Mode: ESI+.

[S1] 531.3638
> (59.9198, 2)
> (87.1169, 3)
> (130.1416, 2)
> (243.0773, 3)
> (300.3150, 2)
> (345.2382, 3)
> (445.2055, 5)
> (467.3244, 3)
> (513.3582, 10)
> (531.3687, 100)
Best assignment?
Composition C30H52NaO6+; not identified further. A better scan would help confirm this. RT = 5.3 min

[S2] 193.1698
> (58.0656, 9) (C3H8N+)
> (71.0859, 15) (C5H11+)
> (111.9684, 3)
> (123.0917, 100) (C7H11N2+ loss of C5H10)
> (124.0953, 4)
> (133.1014, 4)
> (135.0440, 28)
> (147.0637, 3)
> (193.1700, 94) (C12H21N2+ precursor)
What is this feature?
Tentative composition C12H21N2+. Confidence 0.88. RT = 2.3 min

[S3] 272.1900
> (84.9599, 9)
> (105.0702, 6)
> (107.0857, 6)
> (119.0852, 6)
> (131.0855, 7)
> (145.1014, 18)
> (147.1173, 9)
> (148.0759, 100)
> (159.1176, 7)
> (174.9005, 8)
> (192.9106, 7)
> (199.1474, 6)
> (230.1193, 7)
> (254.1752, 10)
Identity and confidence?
Small ions: 107.0857 C8H11+. RT = 3.5 min

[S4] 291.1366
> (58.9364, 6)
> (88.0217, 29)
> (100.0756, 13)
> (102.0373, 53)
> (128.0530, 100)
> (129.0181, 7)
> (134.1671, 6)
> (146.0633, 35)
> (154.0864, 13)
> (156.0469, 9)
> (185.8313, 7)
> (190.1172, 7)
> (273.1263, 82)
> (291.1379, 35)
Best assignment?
Mass differences fit H2O to 273.1263. Formula candidates: C12H23N2O4S+ (78% of fragment height). The first would be C12H22N2O4S as [M+H]+. Assuming C12H23N2O4S+: main product ions: 273.1263 C12H21N2O3S+, 154.0864 C8H12NO2+, 146.0633 C6H12NOS+, 129.0181 C5H5O4+, 128.0530 C6H10NS+, 102.0373 C4H8NS+, 100.0756 C5H10NO+, 88.0217 C3H6NS+. RT = 1.2 min

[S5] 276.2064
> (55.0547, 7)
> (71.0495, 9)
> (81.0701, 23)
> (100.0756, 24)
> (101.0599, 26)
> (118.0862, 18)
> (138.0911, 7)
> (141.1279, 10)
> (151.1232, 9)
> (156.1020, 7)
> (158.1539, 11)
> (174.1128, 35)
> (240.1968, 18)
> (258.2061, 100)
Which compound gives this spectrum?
Small ions: 151.1232 C9H15N2+, 141.1279 C9H17O+, 81.0701 C6H9+, 71.0495 C4H7O+, 55.0547 C4H7+. RT = 2.7 min

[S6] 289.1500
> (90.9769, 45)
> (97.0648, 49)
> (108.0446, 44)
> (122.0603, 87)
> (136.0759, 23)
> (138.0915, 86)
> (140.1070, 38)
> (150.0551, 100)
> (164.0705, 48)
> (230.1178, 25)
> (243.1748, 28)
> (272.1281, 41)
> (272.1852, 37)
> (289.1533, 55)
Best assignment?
Small ions: 122.0603 C7H8NO+, 108.0446 C6H6NO+. RT = 3.5 min

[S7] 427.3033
> (69.0705, 6) (C5H9+)
> (81.0702, 5) (C6H9+)
> (83.0862, 5) (C6H11+)
> (95.0859, 5) (C7H11+)
> (107.0859, 6) (C8H11+)
> (109.1017, 5) (C8H13+)
> (115.0367, 34) (C3H8NaO3+)
> (121.1015, 11) (C9H13+)
> (123.1170, 5) (C9H15+)
> (149.0962, 20) (C10H13O+)
> (223.1492, 12)
> (237.1653, 5)
> (409.3164, 6)
> (427.3027, 100) (C22H44NaO6+ precursor)
What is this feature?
Likely formula C22H44O6 ([M+Na]+, ion C22H44NaO6+). A better scan would help confirm this. Confidence 0.89. RT = 6.3 min

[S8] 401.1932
> (93.0701, 8) (C7H9+)
> (95.0858, 17) (C7H11+)
> (105.0703, 6) (C8H9+)
> (107.0856, 8) (C8H11+)
> (109.1015, 11) (C8H13+)
> (121.1012, 8) (C9H13+)
> (135.1168, 7) (C10H15+)
> (147.1171, 11) (C11H15+)
> (149.1329, 10) (C11H17+)
> (165.0912, 7) (C10H13O2+)
> (355.2624, 8)
> (383.2577, 45)
> (383.3317, 19)
> (401.1922, 100) (C21H30NaO6+ precursor)
Identity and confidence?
Tentative composition C21H30NaO6+. Confidence 0.53. RT = 5.3 min

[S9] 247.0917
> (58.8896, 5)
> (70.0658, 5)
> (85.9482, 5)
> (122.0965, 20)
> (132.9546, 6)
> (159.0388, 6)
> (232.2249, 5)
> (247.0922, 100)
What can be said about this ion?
Small ions: 122.0965 C8H12N+, 70.0658 C4H8N+. Often a marker: 70.0658 (proline immonium); isomers are possible. Formula candidates: C9H15N2O6+ (37% of fragment height). RT = 2.6 min

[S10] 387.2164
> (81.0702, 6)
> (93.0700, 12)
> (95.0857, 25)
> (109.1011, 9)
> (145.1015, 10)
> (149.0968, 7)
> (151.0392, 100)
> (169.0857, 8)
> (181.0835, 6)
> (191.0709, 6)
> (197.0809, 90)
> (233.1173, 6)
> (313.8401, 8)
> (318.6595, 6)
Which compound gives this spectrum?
Formula candidates: C23H31O5+ (79% of fragment height). Assuming C23H31O5+: fragment formulas: 233.1173 C14H17O3+, 197.0809 C10H13O4+, 191.0709 C11H11O3+, 169.0857 C9H13O3+, 151.0392 C8H7O3+, 149.0968 C10H13O+, 145.1015 C11H13+, 109.1011 C8H13+, 95.0857 C7H11+, 93.0700 C7H9+, 81.0702 C6H9+. RT = 6.6 min

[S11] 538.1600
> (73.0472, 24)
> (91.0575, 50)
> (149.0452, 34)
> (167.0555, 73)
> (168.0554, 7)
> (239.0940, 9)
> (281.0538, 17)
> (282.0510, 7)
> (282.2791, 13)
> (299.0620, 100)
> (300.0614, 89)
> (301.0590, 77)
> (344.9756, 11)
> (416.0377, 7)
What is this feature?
Small ions: 168.0554 C10H6N3+. RT = 10.0 min

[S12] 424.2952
> (69.0700, 5) (C5H9+)
> (81.0701, 7) (C6H9+)
> (90.9772, 7)
> (159.1168, 7) (C12H15+)
> (191.1801, 6) (C14H23+)
> (289.2506, 42) (C18H31N3+•)
> (350.0880, 7)
> (424.2941, 100) (C26H38N3O2+ precursor)
What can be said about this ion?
Tentative composition C26H38N3O2+. Confidence 0.71. RT = 8.2 min

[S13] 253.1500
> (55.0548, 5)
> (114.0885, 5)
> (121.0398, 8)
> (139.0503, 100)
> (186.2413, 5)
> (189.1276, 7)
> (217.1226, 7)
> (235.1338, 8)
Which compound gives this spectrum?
Unknown. RT = 2.6 min

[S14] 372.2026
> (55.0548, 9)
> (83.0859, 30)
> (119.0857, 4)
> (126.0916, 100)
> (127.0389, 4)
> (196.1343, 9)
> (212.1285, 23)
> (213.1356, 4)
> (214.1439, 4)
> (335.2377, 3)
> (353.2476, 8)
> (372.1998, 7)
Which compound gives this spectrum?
Small ions: 126.0916 C7H12NO+, 83.0859 C6H11+, 55.0548 C4H7+. Formula candidates: C18H30NO7+ (82% of fragment height). RT = 3.7 min

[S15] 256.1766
> (70.0658, 17) (C4H8N+)
> (84.0812, 9) (C5H10N+)
> (84.9602, 23)
> (97.0764, 18) (C5H9N2+)
> (100.0760, 40) (C5H10NO+)
> (114.1026, 100) (C5H12N3+)
> (123.0921, 20) (C7H11N2+)
> (124.0957, 8)
> (142.0973, 32) (C6H12N3O+)
> (152.1190, 8) (C8H14N3+)
> (156.1136, 19) (C7H14N3O+)
> (179.1304, 8)
> (232.9280, 21)
> (256.1769, 37) (C11H22N5O2+ precursor)
Annotation?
Tentative composition C11H22N5O2+. Confidence 0.53. RT = 0.5 min

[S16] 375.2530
> (81.0699, 7) (C6H9+)
> (109.1009, 5) (C8H13+)
> (123.1170, 4) (C9H15+)
> (151.0755, 89) (C9H11O2+)
> (167.8305, 4)
> (177.0915, 20) (C11H13O2+)
> (178.8781, 4)
> (191.1069, 100) (C12H15O2+)
> (192.1101, 8)
> (205.1220, 6) (C13H17O2+)
> (212.8434, 5)
> (255.2318, 9) (C16H31O2+)
> (318.1525, 4)
> (359.1259, 4)
Annotation?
Tentative composition C23H35O4+. Confidence 0.77. RT = 6.0 min.
Candidates for C23H34O4 [M+H]+, with the chance of each: CC(=CCCC1(C)CCc2cc(O)c(C)c(C)c2O1)CCCC(C)C(=O)O 15%; something else 85%

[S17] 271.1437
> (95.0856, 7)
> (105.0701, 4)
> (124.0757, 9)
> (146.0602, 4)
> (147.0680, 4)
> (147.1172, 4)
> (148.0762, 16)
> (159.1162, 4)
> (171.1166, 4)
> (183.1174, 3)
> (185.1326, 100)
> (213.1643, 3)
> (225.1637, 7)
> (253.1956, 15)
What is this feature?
Formula candidates: C16H19N2O2+ (81% of fragment height). The first would be C16H18N2O2 as [M+H]+. Assuming C16H19N2O2+: peaks explained: 185.1326 C14H17+, 148.0762 C9H10NO+, 146.0602 C9H8NO+, 124.0757 C7H10NO+, 95.0856 C7H11+. RT = 4.3 min

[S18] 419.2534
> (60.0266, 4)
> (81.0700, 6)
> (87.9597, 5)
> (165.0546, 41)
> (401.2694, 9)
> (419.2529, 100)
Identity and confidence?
Small ions: 81.0700 C6H9+. Formula candidates: C19H41NaO6P+ (56% of fragment height); C23H35N2O5+ (56% of fragment height). RT = 6.9 min

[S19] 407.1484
> (81.0703, 4) (C6H9+)
> (88.9469, 4)
> (107.0493, 100) (C7H7O+)
> (118.8398, 4)
> (121.1014, 5) (C9H13+)
> (123.0440, 60) (C7H7O2+)
> (165.0544, 32) (C9H9O3+)
> (235.1463, 5)
> (271.0972, 16) (C16H15O4+)
> (371.2637, 5)
> (402.4630, 4)
Annotation?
Likely formula C24H22O6 ([M+H]+, ion C24H23O6+). Confidence 0.77. RT = 5.0 min

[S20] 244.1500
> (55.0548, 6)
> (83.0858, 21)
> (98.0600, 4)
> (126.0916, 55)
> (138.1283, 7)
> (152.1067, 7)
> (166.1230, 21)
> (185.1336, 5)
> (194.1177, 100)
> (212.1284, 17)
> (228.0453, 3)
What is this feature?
Small ions: 166.1230 C10H16NO+, 138.1283 C9H16N+, 126.0916 C7H12NO+, 83.0858 C6H11+, 55.0548 C4H7+. RT = 3.3 min

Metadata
Organism or sample type: Rattus norvegicus
MS platform: Q Exactive
Preparation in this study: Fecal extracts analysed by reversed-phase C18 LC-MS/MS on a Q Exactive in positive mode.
Setting: normal light-dark cycle
Material: feces
Treatment: control diet
Data set: ONR Primary - Rat - fecal
